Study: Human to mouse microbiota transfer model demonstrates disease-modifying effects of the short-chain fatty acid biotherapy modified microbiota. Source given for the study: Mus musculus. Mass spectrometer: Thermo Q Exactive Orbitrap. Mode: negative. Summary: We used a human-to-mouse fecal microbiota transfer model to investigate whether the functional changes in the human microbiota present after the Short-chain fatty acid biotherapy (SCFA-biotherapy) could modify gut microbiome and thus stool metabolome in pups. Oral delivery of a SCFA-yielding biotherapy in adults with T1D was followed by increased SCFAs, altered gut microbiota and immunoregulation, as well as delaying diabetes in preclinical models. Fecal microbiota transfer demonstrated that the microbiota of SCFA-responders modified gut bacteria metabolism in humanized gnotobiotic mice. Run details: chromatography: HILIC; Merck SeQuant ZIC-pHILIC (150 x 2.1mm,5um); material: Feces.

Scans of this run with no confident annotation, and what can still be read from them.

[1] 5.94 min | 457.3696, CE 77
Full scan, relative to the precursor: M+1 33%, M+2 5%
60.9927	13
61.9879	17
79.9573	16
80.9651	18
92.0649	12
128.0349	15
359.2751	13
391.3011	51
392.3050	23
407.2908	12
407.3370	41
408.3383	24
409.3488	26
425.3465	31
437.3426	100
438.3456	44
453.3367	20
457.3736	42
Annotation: The ion is C30H49O3-.

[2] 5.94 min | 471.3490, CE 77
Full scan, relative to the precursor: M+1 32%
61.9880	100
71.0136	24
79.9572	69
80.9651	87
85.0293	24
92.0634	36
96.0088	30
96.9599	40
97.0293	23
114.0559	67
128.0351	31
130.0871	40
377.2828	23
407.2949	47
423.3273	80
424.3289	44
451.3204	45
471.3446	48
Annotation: Fragments with one fitting formula: 130.0871 C6H12NO2-, 128.0351 C5H6NO3-, 114.0559 C5H8NO2-, 97.0293 C5H5O2-, 96.0088 C4H2NO2-, 85.0293 C4H5O2-, 71.0136 C3H3O2-.

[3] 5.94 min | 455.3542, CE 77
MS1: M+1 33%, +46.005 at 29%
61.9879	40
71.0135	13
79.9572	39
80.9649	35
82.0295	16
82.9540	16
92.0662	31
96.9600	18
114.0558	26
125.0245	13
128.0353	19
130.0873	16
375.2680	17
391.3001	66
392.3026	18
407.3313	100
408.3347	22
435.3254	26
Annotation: The ion is C30H47O3-. Much of the strong signal is not assigned to this ion.

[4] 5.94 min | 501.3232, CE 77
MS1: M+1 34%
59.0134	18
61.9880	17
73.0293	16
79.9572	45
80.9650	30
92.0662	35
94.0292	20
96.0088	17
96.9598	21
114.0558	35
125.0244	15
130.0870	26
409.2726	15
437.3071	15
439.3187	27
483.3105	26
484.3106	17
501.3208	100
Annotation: Losses from the precursor: CH2O2 + H2O to 437.3071. Fragments with one fitting formula: 130.0870 C6H12NO2-, 125.0244 C6H5O3-, 114.0558 C5H8NO2-, 96.0088 C4H2NO2-, 73.0293 C3H5O2-, 59.0134 C2H3O2-.

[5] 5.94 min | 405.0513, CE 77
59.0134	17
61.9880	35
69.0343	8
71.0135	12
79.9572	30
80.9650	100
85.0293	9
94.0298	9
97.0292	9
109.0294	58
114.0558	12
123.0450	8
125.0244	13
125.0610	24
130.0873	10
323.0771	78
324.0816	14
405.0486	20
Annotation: Fragments with one fitting formula: 130.0873 C6H12NO2-, 125.0610 C7H9O2-, 125.0244 C6H5O3-, 114.0558 C5H8NO2-, 109.0294 C6H5O2-, 85.0293 C4H5O2-, 71.0135 C3H3O2-, 59.0134 C2H3O2-. Candidate ion formulas, none certain: C16H13N4O7S- 0.30. The spectrum may be mixed.

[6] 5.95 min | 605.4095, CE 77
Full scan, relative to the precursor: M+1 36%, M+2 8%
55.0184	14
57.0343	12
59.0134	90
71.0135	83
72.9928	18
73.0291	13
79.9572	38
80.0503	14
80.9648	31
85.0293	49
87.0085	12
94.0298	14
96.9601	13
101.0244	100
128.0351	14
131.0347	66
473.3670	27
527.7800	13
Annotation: Losses from the precursor: C5H8O4 to 473.3670. Fragments with one fitting formula: 128.0351 C5H6NO3-, 101.0244 C4H5O3-, 94.0298 C5H4NO-, 85.0293 C4H5O2-, 72.9928 C2HO3-, 71.0135 C3H3O2-, 59.0134 C2H3O2-, 55.0184 C3H3O-.

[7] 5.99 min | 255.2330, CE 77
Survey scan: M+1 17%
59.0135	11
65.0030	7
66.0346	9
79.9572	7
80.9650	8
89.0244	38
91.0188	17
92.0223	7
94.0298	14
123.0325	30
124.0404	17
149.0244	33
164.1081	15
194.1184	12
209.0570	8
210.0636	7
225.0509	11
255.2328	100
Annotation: Best ion formula, uncertain: C16H31O2-.

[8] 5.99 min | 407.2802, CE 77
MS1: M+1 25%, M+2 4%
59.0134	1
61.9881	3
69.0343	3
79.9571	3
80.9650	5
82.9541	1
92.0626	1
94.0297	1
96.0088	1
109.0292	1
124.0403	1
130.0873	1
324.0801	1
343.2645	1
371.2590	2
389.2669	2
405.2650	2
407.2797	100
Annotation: Losses from the precursor: 2 H2O to 371.2590, CH2O2 + H2O to 343.2645. Best ion formula, uncertain: C24H39O5-.

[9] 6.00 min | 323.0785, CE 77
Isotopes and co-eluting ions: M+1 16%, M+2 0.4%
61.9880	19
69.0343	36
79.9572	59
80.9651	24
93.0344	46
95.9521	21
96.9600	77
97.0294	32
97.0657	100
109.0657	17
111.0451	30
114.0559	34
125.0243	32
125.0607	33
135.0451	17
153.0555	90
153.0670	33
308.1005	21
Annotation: Fragments with one fitting formula: 153.0670 C7H9N2O2-, 153.0555 C8H9O3-, 125.0607 C7H9O2-, 125.0243 C6H5O3-, 114.0559 C5H8NO2-, 97.0657 C6H9O-, 93.0344 C6H5O-, 69.0343 C4H5O-.

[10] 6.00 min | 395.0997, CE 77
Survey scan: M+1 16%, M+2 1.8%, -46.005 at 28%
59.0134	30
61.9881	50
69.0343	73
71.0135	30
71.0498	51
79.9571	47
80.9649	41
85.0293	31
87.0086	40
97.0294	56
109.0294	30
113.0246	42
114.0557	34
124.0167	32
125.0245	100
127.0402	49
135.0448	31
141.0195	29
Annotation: Fragments with one fitting formula: 127.0402 C6H7O3-, 125.0245 C6H5O3-, 114.0557 C5H8NO2-, 113.0246 C5H5O3-, 97.0294 C5H5O2-, 87.0086 C3H3O3-, 71.0498 C4H7O-, 69.0343 C4H5O-. Candidate ion formulas, none certain: C19H15N4O6- 0.52.

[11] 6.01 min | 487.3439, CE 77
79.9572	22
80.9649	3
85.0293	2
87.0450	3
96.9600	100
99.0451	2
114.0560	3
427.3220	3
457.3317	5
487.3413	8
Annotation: Best ion formula, uncertain: C30H47O5-. Much of the strong signal is not assigned to this ion. The spectrum may be mixed.

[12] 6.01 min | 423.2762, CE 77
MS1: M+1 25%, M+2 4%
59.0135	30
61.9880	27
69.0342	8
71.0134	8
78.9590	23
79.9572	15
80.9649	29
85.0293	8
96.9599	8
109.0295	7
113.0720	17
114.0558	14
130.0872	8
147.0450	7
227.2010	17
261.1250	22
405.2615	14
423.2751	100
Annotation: Fragments with one fitting formula: 130.0872 C6H12NO2-, 114.0558 C5H8NO2-, 113.0720 C5H9N2O-, 109.0295 C6H5O2-, 85.0293 C4H5O2-, 71.0134 C3H3O2-, 69.0342 C4H5O-, 59.0135 C2H3O2-.

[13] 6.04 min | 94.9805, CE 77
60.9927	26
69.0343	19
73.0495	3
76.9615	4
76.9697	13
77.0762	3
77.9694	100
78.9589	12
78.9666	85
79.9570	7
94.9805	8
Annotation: Likely inorganic or metal-containing ion. Confidence 0.80.

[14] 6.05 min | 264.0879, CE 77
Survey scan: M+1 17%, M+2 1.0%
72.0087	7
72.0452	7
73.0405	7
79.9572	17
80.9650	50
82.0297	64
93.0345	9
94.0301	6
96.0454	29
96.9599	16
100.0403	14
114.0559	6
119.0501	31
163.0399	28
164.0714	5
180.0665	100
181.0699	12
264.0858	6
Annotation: Likely formula C13H15NO5 ([M-H]-, ion C13H14NO5-). Confidence 0.88.
Structure candidates for C13H15NO5 [M-H]-, most likely first: O=CCCC(=O)NC(Cc1ccc(O)cc1)C(=O)O (in silico), p=12% | not listed, p=88%

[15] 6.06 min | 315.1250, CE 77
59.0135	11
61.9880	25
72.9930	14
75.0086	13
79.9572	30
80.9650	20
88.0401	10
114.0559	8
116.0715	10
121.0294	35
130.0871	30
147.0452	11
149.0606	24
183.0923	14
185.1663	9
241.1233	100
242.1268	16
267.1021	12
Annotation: Losses from the precursor: C2H2O3 to 241.1233. Fragments with one fitting formula: 114.0559 C5H8NO2-, 88.0401 C3H6NO2-, 75.0086 C2H3O3-, 72.9930 C2HO3-, 59.0135 C2H3O2-. The spectrum may be mixed.

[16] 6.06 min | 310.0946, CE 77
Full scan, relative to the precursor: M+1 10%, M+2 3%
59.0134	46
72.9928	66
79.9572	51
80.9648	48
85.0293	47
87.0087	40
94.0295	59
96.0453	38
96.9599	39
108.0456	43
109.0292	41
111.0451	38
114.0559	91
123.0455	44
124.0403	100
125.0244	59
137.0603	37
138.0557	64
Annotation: Best ion formula, uncertain: C14H16NO7-. Another ion of the same compound would help confirm this. Confidence 0.73.

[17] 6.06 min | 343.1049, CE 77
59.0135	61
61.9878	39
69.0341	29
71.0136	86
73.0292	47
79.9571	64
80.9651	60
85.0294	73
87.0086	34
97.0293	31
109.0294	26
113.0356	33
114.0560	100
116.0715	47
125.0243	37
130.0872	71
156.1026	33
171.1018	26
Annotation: Fragments with one fitting formula: 130.0872 C6H12NO2-, 125.0243 C6H5O3-, 116.0715 C5H10NO2-, 114.0560 C5H8NO2-, 85.0294 C4H5O2-, 73.0292 C3H5O2-, 71.0136 C3H3O2-, 59.0135 C2H3O2-. Candidate ion formulas, none certain: C16H15N4O5- 0.48. The spectrum may be mixed.

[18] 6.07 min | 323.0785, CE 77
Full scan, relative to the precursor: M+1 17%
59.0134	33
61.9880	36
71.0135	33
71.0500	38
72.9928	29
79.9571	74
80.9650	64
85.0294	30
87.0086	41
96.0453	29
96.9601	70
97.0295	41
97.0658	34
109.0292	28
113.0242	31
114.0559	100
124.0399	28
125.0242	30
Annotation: Fragments with one fitting formula: 114.0559 C5H8NO2-, 113.0242 C5H5O3-, 97.0658 C6H9O-, 97.0295 C5H5O2-, 87.0086 C3H3O3-, 71.0500 C4H7O-, 71.0135 C3H3O2-, 59.0134 C2H3O2-.

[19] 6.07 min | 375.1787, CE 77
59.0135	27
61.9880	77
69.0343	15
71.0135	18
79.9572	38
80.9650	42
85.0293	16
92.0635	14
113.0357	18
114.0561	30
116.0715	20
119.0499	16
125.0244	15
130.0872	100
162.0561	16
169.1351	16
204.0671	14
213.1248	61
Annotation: Losses from the precursor: C6H10O5 to 213.1248. Fragments with one fitting formula: 169.1351 C9H17N2O-, 130.0872 C6H12NO2-, 116.0715 C5H10NO2-, 114.0561 C5H8NO2-, 113.0357 C4H5N2O2-, 85.0293 C4H5O2-, 71.0135 C3H3O2-, 59.0135 C2H3O2-. Candidate ion formulas, none certain: C17H31N2O3S2- 0.34; C17H23N6O4- 0.12. The spectrum may be mixed.

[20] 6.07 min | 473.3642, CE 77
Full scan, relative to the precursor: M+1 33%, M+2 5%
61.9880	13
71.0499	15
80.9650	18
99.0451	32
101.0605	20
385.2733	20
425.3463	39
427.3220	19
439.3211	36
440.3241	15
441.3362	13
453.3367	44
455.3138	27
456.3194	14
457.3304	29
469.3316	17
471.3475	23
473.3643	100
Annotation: Losses from the precursor: C2H6O to 427.3220. The ion is C30H49O4-.

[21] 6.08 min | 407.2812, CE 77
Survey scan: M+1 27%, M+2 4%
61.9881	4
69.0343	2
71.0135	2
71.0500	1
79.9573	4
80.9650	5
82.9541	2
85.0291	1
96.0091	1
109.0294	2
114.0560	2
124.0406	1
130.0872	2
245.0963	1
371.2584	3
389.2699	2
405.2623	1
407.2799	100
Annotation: Losses from the precursor: H2O to 389.2699. Best ion formula, uncertain: C24H39O5-. A better scan would help confirm this.

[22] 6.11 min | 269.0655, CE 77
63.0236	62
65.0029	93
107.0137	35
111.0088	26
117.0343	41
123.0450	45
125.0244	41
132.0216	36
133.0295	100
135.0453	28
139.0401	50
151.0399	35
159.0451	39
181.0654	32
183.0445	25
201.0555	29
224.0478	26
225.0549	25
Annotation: Losses from the precursor: C6H10O5 to 107.0137. Best ion formula, uncertain: C12H13O7-. Confidence 0.61. The spectrum may be mixed.

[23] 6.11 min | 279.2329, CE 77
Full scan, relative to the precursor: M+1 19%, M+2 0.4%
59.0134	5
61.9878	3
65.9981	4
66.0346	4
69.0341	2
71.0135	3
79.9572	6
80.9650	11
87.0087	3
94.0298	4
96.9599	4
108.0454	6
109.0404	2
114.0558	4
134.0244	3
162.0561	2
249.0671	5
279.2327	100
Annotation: The ion is C18H31O2-.

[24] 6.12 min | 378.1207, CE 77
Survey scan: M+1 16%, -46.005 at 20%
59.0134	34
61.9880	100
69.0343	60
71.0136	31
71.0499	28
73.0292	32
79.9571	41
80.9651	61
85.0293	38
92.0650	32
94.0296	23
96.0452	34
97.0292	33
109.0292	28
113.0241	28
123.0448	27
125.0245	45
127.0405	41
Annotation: Fragments with one fitting formula: 127.0405 C6H7O3-, 125.0245 C6H5O3-, 97.0292 C5H5O2-, 96.0452 C5H6NO-, 85.0293 C4H5O2-, 73.0292 C3H5O2-, 69.0343 C4H5O-, 59.0134 C2H3O2-.

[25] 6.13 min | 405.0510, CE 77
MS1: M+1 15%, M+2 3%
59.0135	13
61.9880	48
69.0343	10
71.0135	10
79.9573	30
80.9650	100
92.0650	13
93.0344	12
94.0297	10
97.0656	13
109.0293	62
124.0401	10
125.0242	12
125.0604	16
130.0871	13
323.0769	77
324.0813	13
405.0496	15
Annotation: Fragments with one fitting formula: 130.0871 C6H12NO2-, 125.0604 C7H9O2-, 125.0242 C6H5O3-, 109.0293 C6H5O2-, 97.0656 C6H9O-, 94.0297 C5H4NO-, 93.0344 C6H5O-, 59.0135 C2H3O2-. Candidate ion formulas, none certain: C16H13N4O7S- 0.68.
